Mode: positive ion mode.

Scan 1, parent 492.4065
85.1016 12 C6H13+
102.1281 100
149.0241 11 C8H5O3+
Call: Tentative composition C30H54NO4+. Confidence 0.81. tR 262 s.

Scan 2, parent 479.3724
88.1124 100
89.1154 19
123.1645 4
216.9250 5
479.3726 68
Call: Ion formula C27H52NaO5+; adduct and structure open. Another ion of the same compound would help confirm this. Much of the strong signal is not assigned to this ion. tR 265 s.

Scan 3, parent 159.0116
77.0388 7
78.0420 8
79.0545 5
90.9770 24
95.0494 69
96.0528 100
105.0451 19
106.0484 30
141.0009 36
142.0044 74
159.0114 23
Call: Ion formula C6H7O3S+; adduct and structure open. Much of the strong signal is not assigned to this ion. tR 266 s.

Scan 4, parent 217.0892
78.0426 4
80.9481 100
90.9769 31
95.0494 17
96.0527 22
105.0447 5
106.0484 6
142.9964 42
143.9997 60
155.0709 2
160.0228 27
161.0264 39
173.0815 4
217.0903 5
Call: Neutral losses: C4H8 to 161.0264. Low-mass fragments fit 95.0494 C6H7O+. Formula: undetermined. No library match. tR 266 s.

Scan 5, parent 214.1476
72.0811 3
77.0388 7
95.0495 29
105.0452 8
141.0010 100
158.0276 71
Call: Formula: undetermined. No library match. tR 269 s.

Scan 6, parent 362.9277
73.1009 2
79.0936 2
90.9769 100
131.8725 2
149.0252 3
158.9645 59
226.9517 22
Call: Likely salt cluster ion: C5H5O10Na6+. Confidence 0.94. tR 274 s.

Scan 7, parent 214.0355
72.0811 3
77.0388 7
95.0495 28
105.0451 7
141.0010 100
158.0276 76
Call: Formula: undetermined. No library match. tR 277 s.

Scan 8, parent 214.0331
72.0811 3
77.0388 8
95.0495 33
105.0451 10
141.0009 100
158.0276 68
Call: Formula: undetermined. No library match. tR 280 s.

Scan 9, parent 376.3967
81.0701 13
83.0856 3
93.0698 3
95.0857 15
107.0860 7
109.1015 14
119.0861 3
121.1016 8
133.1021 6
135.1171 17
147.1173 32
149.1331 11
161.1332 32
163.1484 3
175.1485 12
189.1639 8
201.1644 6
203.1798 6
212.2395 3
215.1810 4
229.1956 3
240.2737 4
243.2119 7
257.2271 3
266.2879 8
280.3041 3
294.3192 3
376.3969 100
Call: Low-mass fragments fit 163.1484 C12H19+, 161.1332 C12H17+, 149.1331 C11H17+, 147.1173 C11H15+, 135.1171 C10H15+, 133.1021 C10H13+, 121.1016 C9H13+, 119.0861 C9H11+, 109.1015 C8H13+, 107.0860 C8H11+, 95.0857 C7H11+, 93.0698 C7H9+, 83.0856 C6H11+, 81.0701 C6H9+. Formula: undetermined. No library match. tR 293 s.

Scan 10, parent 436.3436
71.0859 17 C5H11+
113.1328 4 C8H17+
149.0239 100 C8H5O3+
167.0347 20 C8H7O4+
196.9997 5
Call: C26H46NO4+; most likely C26H42O4 as [M+NH4]+. No structure assigned. Confidence 0.93. tR 294 s.
Ranked candidates for C26H42O4 [M+NH4]+: 0.11 Dinonyl phthalate, CCCCCCCCCOC(=O)c1ccccc1C(=O)OCCCCCCCCC; 0.05 Octyl decyl phthalate, CCCCCCCCCCOC(=O)c1ccccc1C(=O)OCCCCCCCC; 0.04 1-O-heptyl 2-O-undecyl benzene-1,2-dicarboxylate, CCCCCCCCCCCOC(=O)c1ccccc1C(=O)OCCCCCCC; 0.03 bis(2-ethylheptyl) benzene-1,2-dicarboxylate, CCCCCC(CC)COC(=O)c1ccccc1C(=O)OCC(CC)CCCCC; 0.77 other

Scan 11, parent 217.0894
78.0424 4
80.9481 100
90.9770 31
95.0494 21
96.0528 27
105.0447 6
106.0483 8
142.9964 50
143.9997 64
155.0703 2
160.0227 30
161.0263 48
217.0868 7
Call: Neutral losses: C4H8 to 161.0263. Low-mass fragments fit 95.0494 C6H7O+. Formula: undetermined. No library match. tR 302 s.

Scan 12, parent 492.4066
85.1015 8 C6H13+
102.1280 100 C6H16N+
149.0247 2
224.2388 8 C15H30N+
236.2380 73 C16H30N+
254.2476 7
264.2693 24 C18H34N+
288.9235 2
Call: Tentative composition C30H54NO4+. Confidence 0.74. tR 303 s.
Ranked candidates for C30H53NO4 [M+H]+: 0.41 CCCCCCNC(=O)CCC(C)C1CCC2C3C(O)CC4CC(O)CCC4(C)C3CC(O)C12C; 0.07 CCCCCCNC(=O)CCC(C)C1CCC2C3C(O)C(O)C4CC(O)CCC4(C)C3CCC12C (in silico); 0.52 other

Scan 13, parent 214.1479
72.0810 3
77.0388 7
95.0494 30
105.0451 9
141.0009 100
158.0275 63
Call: Formula: undetermined. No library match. tR 305 s.

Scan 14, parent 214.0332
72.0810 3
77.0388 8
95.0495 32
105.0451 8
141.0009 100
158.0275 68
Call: Formula: undetermined. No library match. tR 305 s.

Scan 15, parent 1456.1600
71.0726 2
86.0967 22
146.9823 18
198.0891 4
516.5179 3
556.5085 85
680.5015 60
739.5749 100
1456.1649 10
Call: Ion formula C80H162N4NaO12P2+; adduct and structure open. Another ion of the same compound would help confirm this. Much of the strong signal is not assigned to this ion. tR 307 s.

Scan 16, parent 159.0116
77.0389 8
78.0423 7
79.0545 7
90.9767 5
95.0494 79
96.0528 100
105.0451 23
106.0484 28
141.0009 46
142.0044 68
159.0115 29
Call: Ion formula C6H7O3S+; adduct and structure open. Much of the strong signal is not assigned to this ion. tR 308 s.

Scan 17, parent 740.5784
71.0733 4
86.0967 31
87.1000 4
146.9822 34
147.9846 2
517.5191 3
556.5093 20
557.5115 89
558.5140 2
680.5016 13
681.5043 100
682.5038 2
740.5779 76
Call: Ion formula C40H81N2NaO6P+; adduct and structure open. What was isolated is the M+1 isotope of that ion. Confidence 0.96. tR 309 s.

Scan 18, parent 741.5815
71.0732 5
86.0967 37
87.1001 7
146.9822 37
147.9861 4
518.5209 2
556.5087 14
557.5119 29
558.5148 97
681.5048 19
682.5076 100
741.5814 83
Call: Tentative composition C40H81N2NaO6P+. What was isolated is the M+2 isotope of that ion. Confidence 0.72. tR 309 s.

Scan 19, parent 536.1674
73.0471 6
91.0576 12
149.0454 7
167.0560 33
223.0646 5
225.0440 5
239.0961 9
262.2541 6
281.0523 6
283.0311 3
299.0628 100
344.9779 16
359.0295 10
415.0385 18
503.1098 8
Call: Likely siloxane background ion. Confidence 0.95. tR 310 s.

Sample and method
Species: Homo sapiens
Acquired on: Thermo Q Exactive Plus Orbitrap
Study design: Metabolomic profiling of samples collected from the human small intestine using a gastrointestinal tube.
Preparation in this study: Reversed-phase (CSH) LC-MS on a Thermo Q Exactive Plus Orbitrap, positive mode.
Study: ST001794 GI tube dataset CSHpos
